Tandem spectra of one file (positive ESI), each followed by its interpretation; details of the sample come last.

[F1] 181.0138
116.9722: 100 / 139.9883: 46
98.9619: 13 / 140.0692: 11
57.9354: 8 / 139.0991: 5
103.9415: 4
Likely inorganic or metal-containing ion. Confidence 0.80. Elutes at 5.8 min.

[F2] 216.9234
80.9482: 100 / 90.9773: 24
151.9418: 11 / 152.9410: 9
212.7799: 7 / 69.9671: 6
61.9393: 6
Reads as salt cluster ion (C2H2O4ClNa4+). Confidence 0.97. Elutes at 7.8 min.

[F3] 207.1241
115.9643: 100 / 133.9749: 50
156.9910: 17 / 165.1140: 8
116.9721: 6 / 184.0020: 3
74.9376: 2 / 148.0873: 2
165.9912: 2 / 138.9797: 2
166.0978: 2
The ion is C10H15N4O+. A better scan would help confirm this. Some main peaks are unassigned, so the spectrum may be mixed. Elutes at 7.9 min.

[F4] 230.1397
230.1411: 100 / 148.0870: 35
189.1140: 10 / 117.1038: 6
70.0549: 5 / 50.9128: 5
Ion C12H16N5+, likely [M+H]+ of C12H15N5; structure open. Confidence 0.84. Elutes at 6.2 min.
Assigned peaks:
  148.0870 C8H10N3+ loss of C4H6N2
  189.1140 C10H13N4+ loss of C2H3N
  230.1411 precursor

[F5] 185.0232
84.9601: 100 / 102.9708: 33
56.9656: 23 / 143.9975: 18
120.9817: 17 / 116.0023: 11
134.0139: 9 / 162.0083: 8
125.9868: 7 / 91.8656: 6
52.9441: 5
Reads as calcium adduct ion (CaC5H9N2O3+). Confidence 0.93. Elutes at 0.4 min.

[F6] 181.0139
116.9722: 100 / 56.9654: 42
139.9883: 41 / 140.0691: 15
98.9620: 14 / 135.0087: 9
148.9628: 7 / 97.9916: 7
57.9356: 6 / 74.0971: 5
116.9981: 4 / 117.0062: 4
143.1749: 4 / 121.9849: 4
Likely inorganic or metal-containing ion. Confidence 0.80. Elutes at 4.5 min.

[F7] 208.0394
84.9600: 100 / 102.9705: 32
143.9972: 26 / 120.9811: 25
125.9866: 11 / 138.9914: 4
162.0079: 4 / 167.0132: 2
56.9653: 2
Reads as calcium adduct ion (CaC7H10N3O2+). Confidence 0.80. Elutes at 8.5 min.

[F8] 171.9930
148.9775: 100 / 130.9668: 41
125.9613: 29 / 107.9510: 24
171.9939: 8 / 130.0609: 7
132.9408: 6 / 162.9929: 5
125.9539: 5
Likely inorganic or metal-containing ion. Confidence 0.80. Elutes at 2.2 min.

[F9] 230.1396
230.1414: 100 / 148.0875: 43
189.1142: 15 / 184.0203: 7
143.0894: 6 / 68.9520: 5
Ion formula probably C12H16N5+. Confidence 0.84. Elutes at 7.8 min.
Assigned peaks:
  148.0875 C8H10N3+ loss of C4H6N2
  189.1142 C10H13N4+ loss of C2H3N
  230.1414 precursor

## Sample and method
MS platform: Q Exactive
Study design: Vial cap septa from different ThermoFisher vial types were tested for releasing contaminants into solvent blanks. Runs are blank injections in vials with different caps or with no cap.
Method: Q Exactive
Run type: blank
Project: ThermoFisher vial caps septum contaminants
